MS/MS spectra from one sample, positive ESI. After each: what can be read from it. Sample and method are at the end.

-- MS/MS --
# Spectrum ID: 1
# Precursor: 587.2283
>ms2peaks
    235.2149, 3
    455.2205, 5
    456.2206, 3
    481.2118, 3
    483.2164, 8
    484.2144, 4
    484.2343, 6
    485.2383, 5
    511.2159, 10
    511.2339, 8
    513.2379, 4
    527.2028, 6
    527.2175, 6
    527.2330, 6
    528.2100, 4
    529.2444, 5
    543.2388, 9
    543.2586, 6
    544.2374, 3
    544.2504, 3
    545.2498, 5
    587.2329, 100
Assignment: Tentative composition C25H40NaO14+. This scan alone may not settle the call. Retention 674 s.

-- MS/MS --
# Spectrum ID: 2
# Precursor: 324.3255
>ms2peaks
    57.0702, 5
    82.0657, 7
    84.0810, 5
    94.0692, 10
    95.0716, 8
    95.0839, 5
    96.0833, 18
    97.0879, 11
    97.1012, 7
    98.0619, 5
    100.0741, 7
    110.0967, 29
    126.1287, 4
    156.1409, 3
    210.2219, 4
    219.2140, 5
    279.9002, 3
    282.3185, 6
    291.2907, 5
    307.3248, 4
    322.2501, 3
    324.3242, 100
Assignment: Tentative composition C21H42NO+. Confidence 0.84. Retention 675 s.
Peaks: 57.0702: C4H9+; 82.0657: C5H8N+; 84.0810: C5H10N+; 97.1012: C7H13+; 110.0967: C7H12N+; 126.1287: C8H16N+; 210.2219: C14H28N+; 324.3242: C21H42NO+ precursor

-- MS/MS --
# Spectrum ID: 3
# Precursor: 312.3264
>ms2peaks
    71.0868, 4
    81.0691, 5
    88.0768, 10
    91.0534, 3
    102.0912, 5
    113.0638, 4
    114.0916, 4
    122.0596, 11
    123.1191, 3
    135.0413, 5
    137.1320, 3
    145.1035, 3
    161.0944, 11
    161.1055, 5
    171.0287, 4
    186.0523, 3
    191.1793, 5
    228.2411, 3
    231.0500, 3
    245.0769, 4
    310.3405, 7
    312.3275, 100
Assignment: Tentative composition C20H42NO+. This scan alone may not settle the call. Retention 685 s.

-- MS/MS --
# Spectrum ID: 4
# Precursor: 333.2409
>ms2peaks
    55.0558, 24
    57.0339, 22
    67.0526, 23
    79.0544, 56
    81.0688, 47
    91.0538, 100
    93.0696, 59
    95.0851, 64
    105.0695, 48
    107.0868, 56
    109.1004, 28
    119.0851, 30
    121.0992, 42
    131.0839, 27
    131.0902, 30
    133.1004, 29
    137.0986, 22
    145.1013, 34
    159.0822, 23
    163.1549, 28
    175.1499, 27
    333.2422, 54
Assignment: Composition C21H33O3+; not identified further. Retention 687 s.

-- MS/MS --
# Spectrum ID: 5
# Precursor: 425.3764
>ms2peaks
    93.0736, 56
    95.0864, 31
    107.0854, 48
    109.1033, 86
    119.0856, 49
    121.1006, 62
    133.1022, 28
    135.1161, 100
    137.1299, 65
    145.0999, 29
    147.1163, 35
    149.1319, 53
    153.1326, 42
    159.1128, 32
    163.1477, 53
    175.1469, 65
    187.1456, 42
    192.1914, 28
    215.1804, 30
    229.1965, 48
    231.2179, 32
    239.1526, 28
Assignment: Composition C30H49O+; not identified further. Retention 688 s.

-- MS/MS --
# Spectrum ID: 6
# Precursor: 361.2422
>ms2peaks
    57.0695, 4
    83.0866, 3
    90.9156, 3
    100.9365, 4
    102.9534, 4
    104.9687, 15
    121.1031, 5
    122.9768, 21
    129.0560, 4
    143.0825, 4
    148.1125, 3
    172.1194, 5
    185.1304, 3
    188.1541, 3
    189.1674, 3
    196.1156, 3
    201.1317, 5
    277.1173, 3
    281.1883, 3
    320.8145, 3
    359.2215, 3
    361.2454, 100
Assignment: By mass alone: 148.1125 C10H14N+, 57.0695 C4H9+. Retention 692 s.

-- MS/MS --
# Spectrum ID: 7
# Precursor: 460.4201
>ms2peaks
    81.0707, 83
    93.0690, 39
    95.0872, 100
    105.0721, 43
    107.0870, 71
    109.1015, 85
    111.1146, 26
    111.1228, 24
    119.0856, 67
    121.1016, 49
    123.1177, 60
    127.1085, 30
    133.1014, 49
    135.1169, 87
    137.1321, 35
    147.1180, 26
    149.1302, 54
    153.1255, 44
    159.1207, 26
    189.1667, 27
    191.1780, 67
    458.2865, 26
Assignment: By mass alone: 137.1321 C10H17+, 135.1169 C10H15+, 133.1014 C10H13+, 123.1177 C9H15+, 121.1016 C9H13+, 119.0856 C9H11+, 109.1015 C8H13+, 93.0690 C7H9+, 81.0707 C6H9+. Retention 703 s.

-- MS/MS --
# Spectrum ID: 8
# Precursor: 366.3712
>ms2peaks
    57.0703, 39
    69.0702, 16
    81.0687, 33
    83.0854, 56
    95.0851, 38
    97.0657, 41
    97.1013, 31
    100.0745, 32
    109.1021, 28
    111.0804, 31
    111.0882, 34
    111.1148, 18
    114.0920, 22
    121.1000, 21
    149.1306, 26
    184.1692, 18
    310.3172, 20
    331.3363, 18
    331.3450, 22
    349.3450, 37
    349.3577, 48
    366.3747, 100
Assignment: Tentatively the lipid FA 24:1 amide (C24H47NO, [M+H]+). Retention 711 s.

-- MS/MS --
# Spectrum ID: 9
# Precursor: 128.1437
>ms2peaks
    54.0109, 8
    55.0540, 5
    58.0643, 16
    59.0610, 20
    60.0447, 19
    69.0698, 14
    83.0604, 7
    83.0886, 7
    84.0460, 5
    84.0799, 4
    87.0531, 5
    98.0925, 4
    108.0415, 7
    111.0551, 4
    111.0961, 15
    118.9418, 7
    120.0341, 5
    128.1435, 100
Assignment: Composition C8H18N+; not identified further. This scan alone may not settle the call. Retention 719 s.

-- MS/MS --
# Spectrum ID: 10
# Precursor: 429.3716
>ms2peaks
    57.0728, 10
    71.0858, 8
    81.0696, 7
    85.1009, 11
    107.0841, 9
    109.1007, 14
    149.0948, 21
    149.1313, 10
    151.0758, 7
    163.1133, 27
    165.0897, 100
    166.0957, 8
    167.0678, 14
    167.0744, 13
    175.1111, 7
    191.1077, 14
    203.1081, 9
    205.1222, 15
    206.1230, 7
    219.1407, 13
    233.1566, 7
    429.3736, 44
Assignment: Composition C29H49O2+; not identified further. Retention 734 s.

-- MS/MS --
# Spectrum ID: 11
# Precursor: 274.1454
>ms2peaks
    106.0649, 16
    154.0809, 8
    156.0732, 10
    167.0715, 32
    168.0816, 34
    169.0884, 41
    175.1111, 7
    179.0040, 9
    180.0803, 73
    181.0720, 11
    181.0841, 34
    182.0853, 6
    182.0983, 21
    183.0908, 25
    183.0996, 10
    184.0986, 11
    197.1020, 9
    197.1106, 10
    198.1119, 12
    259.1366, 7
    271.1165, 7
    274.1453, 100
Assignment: By mass alone: 168.0816 C12H10N+, 106.0649 C7H8N+. Retention 764 s.

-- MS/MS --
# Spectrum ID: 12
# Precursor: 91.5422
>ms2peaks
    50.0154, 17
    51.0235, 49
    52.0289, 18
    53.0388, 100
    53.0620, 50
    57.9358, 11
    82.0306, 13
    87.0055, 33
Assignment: No annotation. Retention 767 s.

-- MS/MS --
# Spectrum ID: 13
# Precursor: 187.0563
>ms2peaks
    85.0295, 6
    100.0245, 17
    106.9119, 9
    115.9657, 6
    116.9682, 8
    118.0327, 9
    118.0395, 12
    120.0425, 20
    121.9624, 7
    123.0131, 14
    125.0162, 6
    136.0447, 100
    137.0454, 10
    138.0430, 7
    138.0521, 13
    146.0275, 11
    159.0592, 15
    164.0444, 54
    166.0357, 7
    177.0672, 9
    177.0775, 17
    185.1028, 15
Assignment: Unassigned. Retention 768 s.

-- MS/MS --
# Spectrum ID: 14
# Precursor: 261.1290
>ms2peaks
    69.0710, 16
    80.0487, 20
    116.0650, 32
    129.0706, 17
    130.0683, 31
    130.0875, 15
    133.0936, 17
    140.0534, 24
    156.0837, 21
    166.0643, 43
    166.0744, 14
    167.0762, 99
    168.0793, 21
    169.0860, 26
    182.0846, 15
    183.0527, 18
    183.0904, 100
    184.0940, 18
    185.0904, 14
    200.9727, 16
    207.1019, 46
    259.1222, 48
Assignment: By mass alone: 129.0706 C10H9+. Retention 772 s.

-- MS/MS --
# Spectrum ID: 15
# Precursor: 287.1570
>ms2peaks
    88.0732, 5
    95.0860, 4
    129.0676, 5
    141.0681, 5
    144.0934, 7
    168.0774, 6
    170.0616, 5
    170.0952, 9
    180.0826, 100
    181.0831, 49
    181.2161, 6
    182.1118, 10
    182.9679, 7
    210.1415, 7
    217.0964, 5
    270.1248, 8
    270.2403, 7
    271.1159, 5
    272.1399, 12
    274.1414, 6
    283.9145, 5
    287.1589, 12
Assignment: Tentative composition C17H23N2S+. This scan alone may not settle the call. Retention 779 s.

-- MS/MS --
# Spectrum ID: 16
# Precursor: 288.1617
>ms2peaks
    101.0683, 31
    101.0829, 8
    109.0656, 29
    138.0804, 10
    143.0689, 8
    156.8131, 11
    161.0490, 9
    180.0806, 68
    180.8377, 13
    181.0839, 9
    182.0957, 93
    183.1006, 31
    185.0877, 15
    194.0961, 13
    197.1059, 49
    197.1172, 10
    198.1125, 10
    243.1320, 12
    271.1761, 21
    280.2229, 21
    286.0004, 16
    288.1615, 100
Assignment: By mass alone: 109.0656 C7H9O+. Retention 793 s.

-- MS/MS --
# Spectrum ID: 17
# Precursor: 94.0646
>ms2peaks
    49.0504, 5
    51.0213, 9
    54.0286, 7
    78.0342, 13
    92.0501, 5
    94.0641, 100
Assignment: Likely formula C6H7N ([M+H]+, ion C6H8N+). Retention 802 s.

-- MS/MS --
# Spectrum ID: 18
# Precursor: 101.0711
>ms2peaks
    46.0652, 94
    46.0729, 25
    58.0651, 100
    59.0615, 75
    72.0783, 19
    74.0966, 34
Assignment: Likely formula C4H8N2O ([M+H]+, ion C4H9N2O+). Confidence 0.87. Retention 810 s.
Peaks: 46.0652: C2H8N+ loss of C2HNO; 58.0651: C3H8N+ loss of HNCO

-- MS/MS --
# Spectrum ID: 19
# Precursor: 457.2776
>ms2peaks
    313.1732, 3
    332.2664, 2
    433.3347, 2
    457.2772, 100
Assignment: Tentative composition C22H42NaO8+. This scan alone may not settle the call. Retention 843 s.

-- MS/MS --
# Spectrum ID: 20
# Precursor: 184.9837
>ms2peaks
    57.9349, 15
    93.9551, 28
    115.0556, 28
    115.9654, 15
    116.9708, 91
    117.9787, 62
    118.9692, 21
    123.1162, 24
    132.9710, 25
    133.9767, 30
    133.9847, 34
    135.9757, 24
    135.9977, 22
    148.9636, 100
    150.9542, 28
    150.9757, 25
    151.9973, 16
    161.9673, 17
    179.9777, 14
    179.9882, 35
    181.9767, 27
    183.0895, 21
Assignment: Reads as inorganic or metal-containing ion. Confidence 0.65. Retention 904 s.

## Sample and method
Species: Dictyotales
MS platform: UHPLC-ESI-MS qTof
Preparation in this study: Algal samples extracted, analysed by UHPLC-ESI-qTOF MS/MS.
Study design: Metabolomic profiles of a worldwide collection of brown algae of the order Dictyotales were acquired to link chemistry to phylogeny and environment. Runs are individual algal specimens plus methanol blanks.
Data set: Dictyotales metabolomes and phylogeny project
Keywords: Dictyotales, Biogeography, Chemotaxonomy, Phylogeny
